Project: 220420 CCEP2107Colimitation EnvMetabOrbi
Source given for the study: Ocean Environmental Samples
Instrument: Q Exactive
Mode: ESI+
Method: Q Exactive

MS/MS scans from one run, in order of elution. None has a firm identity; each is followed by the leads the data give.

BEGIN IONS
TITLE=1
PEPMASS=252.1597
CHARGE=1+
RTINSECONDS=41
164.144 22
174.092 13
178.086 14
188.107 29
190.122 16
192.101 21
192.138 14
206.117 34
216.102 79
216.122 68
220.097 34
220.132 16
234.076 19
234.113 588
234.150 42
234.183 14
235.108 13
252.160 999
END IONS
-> Ion formula probably C14H22NO3+.

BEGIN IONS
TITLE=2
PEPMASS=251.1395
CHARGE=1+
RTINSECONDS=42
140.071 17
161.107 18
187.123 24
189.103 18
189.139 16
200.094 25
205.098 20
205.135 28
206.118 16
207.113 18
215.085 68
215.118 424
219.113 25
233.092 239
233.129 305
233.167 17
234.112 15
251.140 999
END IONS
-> C13H19N2O3+; most likely C13H18N2O3 as [M+H]+. No structure assigned. Confidence 0.75.
Peak formulas, by exact mass: m/z 161.107 C10H13N2+; m/z 187.123 C12H15N2+; m/z 189.103 C11H13N2O+; m/z 205.098 C11H13N2O2+; m/z 207.113 C11H15N2O2+; m/z 215.118 C13H15N2O+; m/z 219.113 C12H15N2O2+; m/z 233.129 C13H17N2O2+; m/z 251.140 C13H19N2O3+ precursor

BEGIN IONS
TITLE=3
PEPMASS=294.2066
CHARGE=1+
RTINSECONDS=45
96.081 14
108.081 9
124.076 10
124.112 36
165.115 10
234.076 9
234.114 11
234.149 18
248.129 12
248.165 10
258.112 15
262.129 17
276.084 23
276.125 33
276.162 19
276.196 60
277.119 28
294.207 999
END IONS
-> Ion formula probably C17H28NO3+. Confidence 0.80.
Peak formulas, by exact mass: m/z 96.081 C6H10N+; m/z 108.081 C7H10N+; m/z 124.076 C7H10NO+; m/z 124.112 C8H14N+; m/z 165.115 C10H15NO+•; m/z 234.149 C14H20NO2+; m/z 248.165 C15H22NO2+; m/z 276.196 C17H26NO2+; m/z 294.207 C17H28NO3+ precursor

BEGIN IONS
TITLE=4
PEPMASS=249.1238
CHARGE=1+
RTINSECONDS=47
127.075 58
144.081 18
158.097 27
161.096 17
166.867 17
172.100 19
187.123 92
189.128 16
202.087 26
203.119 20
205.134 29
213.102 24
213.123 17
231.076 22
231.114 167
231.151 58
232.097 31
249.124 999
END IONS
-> C13H17N2O3+; most likely C13H16N2O3 as [M+H]+. No structure assigned. Confidence 0.81.
Peak formulas, by exact mass: m/z 127.075 C7H11O2+; m/z 144.081 C10H10N+; m/z 158.097 C11H12N+; m/z 161.096 C11H13O+; m/z 172.100 C11H12N2+•; m/z 187.123 C12H15N2+; m/z 202.087 C12H12NO2+; m/z 203.119 C12H15N2O+; m/z 205.134 C12H17N2O+; m/z 213.102 C13H13N2O+; m/z 231.114 C13H15N2O2+; m/z 232.097 C13H14NO3+; m/z 249.124 C13H17N2O3+ precursor

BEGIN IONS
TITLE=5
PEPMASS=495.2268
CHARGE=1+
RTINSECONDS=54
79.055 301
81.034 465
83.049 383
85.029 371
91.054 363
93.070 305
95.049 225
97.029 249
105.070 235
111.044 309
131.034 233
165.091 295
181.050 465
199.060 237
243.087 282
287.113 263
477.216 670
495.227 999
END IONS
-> Losses from the precursor: H2O to 477.216. Formula candidates: C22H39O10S+ 0.90. If C22H39O10S+: assigned ions: 477.216 C22H37O9S+, 287.113 C13H19O7+, 243.087 C11H15O6+, 199.060 C9H11O5+, 181.050 C9H9O4+, 165.091 C10H13O2+, 131.034 C5H7O4+, 111.044 C6H7O2+, 105.070 C8H9+, 97.029 C5H5O2+, 95.049 C6H7O+, 93.070 C7H9+, 91.054 C7H7+, 85.029 C4H5O2+, 83.049 C5H7O+, 81.034 C5H5O+, 79.055 C6H7+. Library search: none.

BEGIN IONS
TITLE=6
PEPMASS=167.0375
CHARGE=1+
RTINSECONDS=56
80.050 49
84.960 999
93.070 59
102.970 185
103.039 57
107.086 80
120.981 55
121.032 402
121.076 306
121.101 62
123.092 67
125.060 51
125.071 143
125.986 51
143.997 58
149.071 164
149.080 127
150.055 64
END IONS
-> Ion formula probably C5H11O4S+.

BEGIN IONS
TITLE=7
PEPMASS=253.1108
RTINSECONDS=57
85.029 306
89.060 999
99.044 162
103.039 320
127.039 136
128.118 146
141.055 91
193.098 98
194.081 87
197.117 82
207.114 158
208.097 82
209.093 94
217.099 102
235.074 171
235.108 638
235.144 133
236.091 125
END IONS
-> Fragments with one fitting formula: 128.118 C6H14N3+, 103.039 C4H7O3+, 89.060 C4H9O2+. No formula scored well. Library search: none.

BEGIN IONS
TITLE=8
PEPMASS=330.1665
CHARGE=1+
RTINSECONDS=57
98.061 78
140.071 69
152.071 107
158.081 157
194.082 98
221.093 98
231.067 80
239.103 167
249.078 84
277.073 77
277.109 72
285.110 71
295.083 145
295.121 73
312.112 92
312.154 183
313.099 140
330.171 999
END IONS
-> Losses from the precursor: C3H9NO2 to 239.103. Fragments with one fitting formula: 158.081 C7H12NO3+, 152.071 C8H10NO2+, 140.071 C7H10NO2+, 98.061 C5H8NO+. No formula scored well. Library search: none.

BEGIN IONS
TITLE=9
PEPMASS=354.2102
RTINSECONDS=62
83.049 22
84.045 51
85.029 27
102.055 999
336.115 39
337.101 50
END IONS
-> Formula candidates: C19H32NO3S+ 0.57. Top candidate: [M+H]+ of C19H31NO3S. If C19H32NO3S+: main product ions: 102.055 C4H8NO2+, 84.045 C4H6NO+. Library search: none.

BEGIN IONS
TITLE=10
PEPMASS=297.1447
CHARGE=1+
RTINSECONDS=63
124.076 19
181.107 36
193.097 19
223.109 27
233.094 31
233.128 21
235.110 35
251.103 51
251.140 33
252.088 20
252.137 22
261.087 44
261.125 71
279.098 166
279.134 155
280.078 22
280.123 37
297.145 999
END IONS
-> Ion formula probably C14H21N2O5+. Another ion of the same compound would help confirm this. Confidence 0.71.
Peak formulas, by exact mass: m/z 124.076 C7H10NO+; m/z 181.107 C7H17O5+; m/z 193.097 C10H13N2O2+; m/z 223.109 C11H15N2O3+; m/z 233.128 C13H17N2O2+; m/z 251.103 C12H15N2O4+; m/z 251.140 C13H19N2O3+; m/z 252.088 C12H14NO5+; m/z 261.125 C14H17N2O3+; m/z 279.134 C14H19N2O4+; m/z 297.145 C14H21N2O5+ precursor

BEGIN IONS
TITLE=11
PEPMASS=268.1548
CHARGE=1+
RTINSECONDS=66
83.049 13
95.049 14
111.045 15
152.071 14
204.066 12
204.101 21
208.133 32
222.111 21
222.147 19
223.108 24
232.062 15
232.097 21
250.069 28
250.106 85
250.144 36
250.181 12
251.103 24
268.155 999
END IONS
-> C14H22NO4+; most likely C14H21NO4 as [M+H]+. No structure assigned.

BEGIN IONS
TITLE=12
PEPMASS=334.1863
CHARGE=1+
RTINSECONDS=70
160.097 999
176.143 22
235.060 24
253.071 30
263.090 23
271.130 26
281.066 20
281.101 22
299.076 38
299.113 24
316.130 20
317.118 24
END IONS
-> Ion formula probably C15H28NO7+. Another ion of the same compound would help confirm this. Confidence 0.69.
Peak formulas, by exact mass: m/z 160.097 C7H14NO3+

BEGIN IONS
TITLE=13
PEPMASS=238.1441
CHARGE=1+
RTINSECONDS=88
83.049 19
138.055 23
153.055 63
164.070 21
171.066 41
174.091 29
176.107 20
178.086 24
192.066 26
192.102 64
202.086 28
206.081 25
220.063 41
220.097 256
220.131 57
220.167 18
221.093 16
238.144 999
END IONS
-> Ion formula probably C13H20NO3+.

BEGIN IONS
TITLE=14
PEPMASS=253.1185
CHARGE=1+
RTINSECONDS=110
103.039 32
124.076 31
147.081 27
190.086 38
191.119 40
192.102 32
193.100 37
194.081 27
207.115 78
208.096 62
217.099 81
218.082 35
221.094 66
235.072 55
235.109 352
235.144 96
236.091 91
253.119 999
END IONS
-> C12H17N2O4+; most likely C12H16N2O4 as [M+H]+. No structure assigned.

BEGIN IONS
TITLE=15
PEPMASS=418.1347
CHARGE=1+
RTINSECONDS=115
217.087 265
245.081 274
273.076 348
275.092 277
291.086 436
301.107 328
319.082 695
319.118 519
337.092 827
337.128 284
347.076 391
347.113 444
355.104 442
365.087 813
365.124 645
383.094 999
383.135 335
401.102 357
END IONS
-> Ion formula probably C17H24NO11+. Confidence 0.85.
Peak formulas, by exact mass: m/z 217.087 C13H13O3+; m/z 245.081 C14H13O4+; m/z 273.076 C15H13O5+; m/z 275.092 C15H15O5+; m/z 291.086 C15H15O6+; m/z 319.082 C16H15O7+; m/z 337.092 C16H17O8+; m/z 347.076 C17H15O8+; m/z 355.104 C16H19O9+; m/z 365.087 C17H17O9+
